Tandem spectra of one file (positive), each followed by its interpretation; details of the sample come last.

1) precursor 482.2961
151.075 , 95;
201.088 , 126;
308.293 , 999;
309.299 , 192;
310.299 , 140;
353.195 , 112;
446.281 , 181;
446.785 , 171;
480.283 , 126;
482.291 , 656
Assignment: Unassigned. Retention time: 6.5 min.

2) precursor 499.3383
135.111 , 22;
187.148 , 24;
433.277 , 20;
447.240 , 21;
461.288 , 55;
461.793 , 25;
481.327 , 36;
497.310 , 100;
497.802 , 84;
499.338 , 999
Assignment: Neutral losses: H2O to 481.327. Small ions: 135.111 C5H15N2O2+. Retention time: 6.2 min.

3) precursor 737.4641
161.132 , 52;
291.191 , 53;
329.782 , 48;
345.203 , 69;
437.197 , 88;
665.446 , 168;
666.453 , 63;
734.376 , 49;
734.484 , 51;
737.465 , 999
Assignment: Small ions: 161.132 C12H17+. Retention time: 6.0 min.

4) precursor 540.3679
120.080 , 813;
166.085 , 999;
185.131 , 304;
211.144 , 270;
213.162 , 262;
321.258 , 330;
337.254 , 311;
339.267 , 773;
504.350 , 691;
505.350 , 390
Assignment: Neutral losses: 2 H2O to 504.350. Likely Phenylalanine conjugated chenodeoxycholic acid, CC(CCC(=O)NC(Cc1ccccc1)C(=O)O)C1CCC2C3C(O)CC4CC(O)CCC4(C)C3CCC12C or a close isomer (C33H49NO5, [M+H]+). Class: Steroids and steroid derivatives. Retention time: 6.4 min.
Candidates for C33H49NO5 [M+H]+, with the chance of each: Phenylalanine conjugated chenodeoxycholic acid, CC(CCC(=O)NC(Cc1ccccc1)C(=O)O)C1CCC2C3C(O)CC4CC(O)CCC4(C)C3CCC12C: 0.26; Phe-DCA, CC(CCC(=O)NC(Cc1ccccc1)C(=O)O)C1CCC2C3CCC4CC(O)CCC4(C)C3CC(O)C12C: 0.14; none of these: 0.60

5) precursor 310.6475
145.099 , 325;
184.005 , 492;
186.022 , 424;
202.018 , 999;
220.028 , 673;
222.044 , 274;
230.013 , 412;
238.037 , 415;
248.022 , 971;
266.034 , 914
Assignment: No annotation. Retention time: 6.2 min.

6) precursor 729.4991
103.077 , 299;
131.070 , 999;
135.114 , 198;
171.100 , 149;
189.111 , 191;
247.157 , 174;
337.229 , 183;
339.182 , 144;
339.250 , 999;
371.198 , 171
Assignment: Best ion formula, uncertain: C36H73O14+. This scan alone may not settle the call. Retention time: 6.3 min.
Candidates for C36H72O14 [M+H]+, with the chance of each: CC(O)COC(C)COC(C)COC(C)COC(C)COC(C)COC(C)COC(C)COC(C)COC(C)COC(C)COCCC(=O)O: 0.15; none of these: 0.85

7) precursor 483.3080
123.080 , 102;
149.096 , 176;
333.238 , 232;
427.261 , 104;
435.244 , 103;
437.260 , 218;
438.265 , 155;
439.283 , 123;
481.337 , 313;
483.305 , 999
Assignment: No annotation. Retention time: 6.3 min.

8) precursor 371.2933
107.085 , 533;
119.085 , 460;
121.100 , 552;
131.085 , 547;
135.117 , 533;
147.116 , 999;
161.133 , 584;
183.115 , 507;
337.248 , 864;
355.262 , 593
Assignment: Ion C25H39O2+, likely [M+H-2H2O]+ of C25H42O4; structure open. Retention time: 6.3 min.
Candidates, with the chance of each: COC(=O)CCC(C)C1CCC2C3CCC4C=CCCC4(C)C3CC(O)C12C as [M+H-H2O]+: 0.05; COC(=O)CCC(C)C1CCC2C3CCC4CC(O)CCC4(C)C3C(O)CC12C as [M+H-2H2O]+: 0.05; CC(CCC(=O)O)C1CCC2C3C(O)C(C)C4CC(O)CCC4(C)C3CCC12C as [M+H-2H2O]+: 0.04; COC1CC2C(CCC3CC(O)CCC32C)C2CCC(C(C)CCC(=O)O)C12C as [M+H-2H2O]+: 0.04; none of these: 0.82

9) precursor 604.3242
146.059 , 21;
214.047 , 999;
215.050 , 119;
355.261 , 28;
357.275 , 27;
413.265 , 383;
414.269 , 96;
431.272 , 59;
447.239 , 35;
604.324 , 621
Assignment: Best ion formula, uncertain: C34H47NNaO7+. Retention time: 6.2 min.
Candidates for C34H47NO7 [M+Na]+, with the chance of each: CC(CCC(=O)O)C1CCC2C3C(O)CC4CC(OC(=O)CC5C(=O)Nc6ccccc65)CCC4(C)C3CC(O)C12C (in silico): 0.23; none of these: 0.77

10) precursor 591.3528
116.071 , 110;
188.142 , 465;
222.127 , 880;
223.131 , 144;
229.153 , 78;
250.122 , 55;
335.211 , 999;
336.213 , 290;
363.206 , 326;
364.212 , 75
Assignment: Best ion formula, uncertain: C34H47N4O5+. Retention time: 6.3 min.

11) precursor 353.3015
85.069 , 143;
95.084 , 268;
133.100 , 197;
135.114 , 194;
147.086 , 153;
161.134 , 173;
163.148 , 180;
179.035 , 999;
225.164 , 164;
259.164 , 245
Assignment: Unknown. Retention time: 6.3 min.

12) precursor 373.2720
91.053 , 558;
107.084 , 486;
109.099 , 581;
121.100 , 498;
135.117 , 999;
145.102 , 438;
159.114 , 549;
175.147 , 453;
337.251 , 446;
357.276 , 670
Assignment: Neutral losses: 2 H2O to 337.251. Best ion formula, uncertain: C24H37O3+. Retention time: 6.0 min.

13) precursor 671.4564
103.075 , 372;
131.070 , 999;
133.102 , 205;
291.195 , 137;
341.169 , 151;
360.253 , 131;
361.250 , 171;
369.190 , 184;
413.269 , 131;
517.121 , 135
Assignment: Best ion formula, uncertain: C33H67O13+. This scan alone may not settle the call. Retention time: 6.0 min.

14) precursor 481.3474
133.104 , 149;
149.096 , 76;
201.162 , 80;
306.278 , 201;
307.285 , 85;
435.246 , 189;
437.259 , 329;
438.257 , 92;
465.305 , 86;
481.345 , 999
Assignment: No annotation. Retention time: 6.2 min.

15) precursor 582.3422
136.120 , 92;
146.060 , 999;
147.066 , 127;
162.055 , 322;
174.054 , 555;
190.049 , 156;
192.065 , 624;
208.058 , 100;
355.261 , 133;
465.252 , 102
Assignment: Best ion formula, uncertain: C34H48NO7+. This scan alone may not settle the call. Retention time: 5.9 min.

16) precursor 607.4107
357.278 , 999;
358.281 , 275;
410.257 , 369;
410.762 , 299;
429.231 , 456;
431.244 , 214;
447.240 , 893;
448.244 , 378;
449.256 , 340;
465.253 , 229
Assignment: No confident match or formula. Retention time: 6.1 min.

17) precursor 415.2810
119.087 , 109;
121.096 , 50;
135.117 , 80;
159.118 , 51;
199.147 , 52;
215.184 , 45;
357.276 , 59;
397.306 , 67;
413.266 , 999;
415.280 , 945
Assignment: Composition C24H40NaO4+; not identified further. Retention time: 6.2 min.

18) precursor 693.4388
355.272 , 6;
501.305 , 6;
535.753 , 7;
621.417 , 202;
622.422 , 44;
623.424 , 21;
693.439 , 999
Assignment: Best ion formula, uncertain: C33H66NaO13+. This ion alone may not settle the call. Retention time: 5.9 min.

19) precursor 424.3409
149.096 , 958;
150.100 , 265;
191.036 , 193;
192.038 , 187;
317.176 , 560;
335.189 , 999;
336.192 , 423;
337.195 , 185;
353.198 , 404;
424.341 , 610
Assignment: No annotation. Retention time: 6.6 min.

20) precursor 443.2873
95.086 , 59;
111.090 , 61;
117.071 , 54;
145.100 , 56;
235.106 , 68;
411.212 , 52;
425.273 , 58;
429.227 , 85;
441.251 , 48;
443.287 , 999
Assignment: Best ion formula, uncertain: C24H40N2NaO4+. This scan alone may not settle the call. Retention time: 5.7 min.

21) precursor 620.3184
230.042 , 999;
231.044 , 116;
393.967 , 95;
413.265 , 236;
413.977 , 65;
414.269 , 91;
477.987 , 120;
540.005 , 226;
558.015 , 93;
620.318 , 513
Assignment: Ranked ion formulas (unconfirmed): C29H51NO11P+ 0.11. Retention time: 5.9 min.

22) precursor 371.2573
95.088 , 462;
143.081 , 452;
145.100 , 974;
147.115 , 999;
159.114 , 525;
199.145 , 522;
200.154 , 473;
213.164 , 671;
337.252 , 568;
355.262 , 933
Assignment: Composition C24H35O3+; not identified further. This scan alone may not settle the call. Some main peaks are unassigned, so the spectrum may be mixed. Retention time: 5.8 min.

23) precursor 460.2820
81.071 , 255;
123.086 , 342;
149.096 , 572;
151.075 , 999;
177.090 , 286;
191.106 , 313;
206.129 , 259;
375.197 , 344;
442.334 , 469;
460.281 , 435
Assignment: Small ions: 81.071 C6H9+. Retention time: 6.6 min.

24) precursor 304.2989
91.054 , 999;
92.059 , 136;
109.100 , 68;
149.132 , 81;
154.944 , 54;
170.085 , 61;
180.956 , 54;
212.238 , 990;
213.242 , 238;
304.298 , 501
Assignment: Likely Benzododecinium, CCCCCCCCCCCC[N+](C)(C)Cc1ccccc1 or a close isomer (C21H38N, [M]+). This scan alone may not settle the call. Retention time: 6.4 min.
Candidates for C21H38N [M]+, with the chance of each: Benzododecinium, CCCCCCCCCCCC[N+](C)(C)Cc1ccccc1: 0.89; none of these: 0.11

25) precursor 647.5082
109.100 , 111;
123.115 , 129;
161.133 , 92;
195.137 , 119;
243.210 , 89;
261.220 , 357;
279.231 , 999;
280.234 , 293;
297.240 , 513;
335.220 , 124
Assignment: Best ion formula, uncertain: C36H71O9+. This scan alone may not settle the call. Retention time: 6.1 min.
Candidates for C36H70O9 [M+H]+, with the chance of each: O=C(O)CCCCCCCC(O)C(O)CCCCCCCCOC(=O)CCCCCCCC(O)C(O)CCCCCCCCO: 0.17; none of these: 0.83

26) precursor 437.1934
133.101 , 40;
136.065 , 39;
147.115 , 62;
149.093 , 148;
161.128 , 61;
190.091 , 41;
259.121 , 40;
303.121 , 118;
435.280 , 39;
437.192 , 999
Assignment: Small ions: 133.101 C10H13+. Retention time: 5.9 min.

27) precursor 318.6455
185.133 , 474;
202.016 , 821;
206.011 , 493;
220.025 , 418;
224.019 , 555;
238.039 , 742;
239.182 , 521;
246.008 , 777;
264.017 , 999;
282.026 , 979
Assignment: Not annotated. Retention time: 5.9 min.

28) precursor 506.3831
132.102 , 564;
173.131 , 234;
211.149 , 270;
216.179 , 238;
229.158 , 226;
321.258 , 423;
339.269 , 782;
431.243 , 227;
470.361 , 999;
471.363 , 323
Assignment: Neutral losses: 2 H2O to 470.361. Likely leucinodeoxycholic acid, CC(C)CC(NC(=O)CCC(C)C1CCC2C3CCC4CC(O)CCC4(C)C3CC(O)C12C)C(=O)O or a close isomer (C30H51NO5, [M+H]+). Retention time: 6.3 min.

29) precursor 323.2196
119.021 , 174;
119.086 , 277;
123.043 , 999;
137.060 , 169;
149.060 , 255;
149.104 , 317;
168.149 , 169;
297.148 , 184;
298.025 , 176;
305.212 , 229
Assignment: Composition C19H31O4+; not identified further. This scan alone may not settle the call. Some main peaks are unassigned, so the spectrum may be mixed. Retention time: 6.0 min.

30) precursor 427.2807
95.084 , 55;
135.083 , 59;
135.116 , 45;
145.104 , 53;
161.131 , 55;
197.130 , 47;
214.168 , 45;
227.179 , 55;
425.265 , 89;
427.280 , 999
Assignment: Composition C25H40NaO4+; not identified further. This ion alone may not settle the call. Retention time: 6.5 min.

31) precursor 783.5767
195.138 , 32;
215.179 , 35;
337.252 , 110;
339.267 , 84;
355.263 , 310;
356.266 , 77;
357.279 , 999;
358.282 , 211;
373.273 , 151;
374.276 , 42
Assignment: Tentatively CC(CCC(=O)O)C1CCC2C3C(O)CC4CC(OC(=O)CCC(C)C5CCC6C7C(O)CC8CC(O)CCC8(C)C7CC(O)C56C)CCC4(C)C3CCC12C or a related isomer (C48H78O8, [M+H]+). Retention time: 6.1 min.
Candidates for C48H78O8 [M+H]+, with the chance of each: CC(CCC(=O)O)C1CCC2C3C(O)CC4CC(OC(=O)CCC(C)C5CCC6C7C(O)CC8CC(O)CCC8(C)C7CC(O)C56C)CCC4(C)C3CCC12C: 0.38; CC(CCC(=O)OC1CCC2(C)C(C1)CC(O)C1C2CC(O)C2(C)C(C(C)CCC(=O)O)CCC12)C1CCC2C3CCC4CC(O)CCC4(C)C3CC(O)C12C: 0.10; CC(CCC(=O)OC1CCC2(C)C(C1)CC(O)C1C2CC(O)C2(C)C(C(C)CCC(=O)O)CCC12)C1CCC2C3C(O)CC4CC(O)CCC4(C)C3CCC12C: 0.07; none of these: 0.45

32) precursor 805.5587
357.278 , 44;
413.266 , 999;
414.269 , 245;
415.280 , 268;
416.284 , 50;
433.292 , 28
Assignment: Tentatively CC(CCC(=O)O)C1CCC2C3C(O)CC4CC(OC(=O)CCC(C)C5CCC6C7C(O)CC8CC(O)CCC8(C)C7CC(O)C56C)CCC4(C)C3CCC12C or a related isomer (C48H78O8, [M+Na]+). This ion alone may not settle the call. Retention time: 6.1 min.

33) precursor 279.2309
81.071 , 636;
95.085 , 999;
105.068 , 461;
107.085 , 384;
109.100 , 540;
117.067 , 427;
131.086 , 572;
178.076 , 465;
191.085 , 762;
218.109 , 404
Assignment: Composition C18H31O2+; not identified further. Some main peaks are unassigned, so the spectrum may be mixed. Retention time: 6.6 min.

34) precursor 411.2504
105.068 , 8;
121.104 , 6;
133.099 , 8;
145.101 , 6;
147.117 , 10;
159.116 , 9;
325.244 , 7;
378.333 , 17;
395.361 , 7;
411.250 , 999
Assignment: Composition C24H36NaO4+; not identified further. This scan alone may not settle the call. Retention time: 5.8 min.
Candidates for C24H36O4 [M+Na]+, with the chance of each: Bolandiol dipropionate, CCC(=O)OC1C=C2CCC3C(CCC4(C)C(OC(=O)CC)CCC34)C2CC1: 0.07; CC(=O)OC1CCC2C3CC=C4CC(C)(OC(C)=O)CCC4(C)C3CCC12C: 0.04; 7alpha-hydroxy-3-oxochol-4-en-24-oate, CC(CCC(=O)O)C1CCC2C3C(O)CC4=CC(=O)CCC4(C)C3CCC12C: 0.04; none of these: 0.85

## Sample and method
Organism: Mus musculus
Acquired on: maXis
Run details: method: C18 reverse phase, positive ESI LC-MS/MS; treatment: drinking water only (control); time: day after treatment: d8; treatment stage: Post-treatment; material: feces
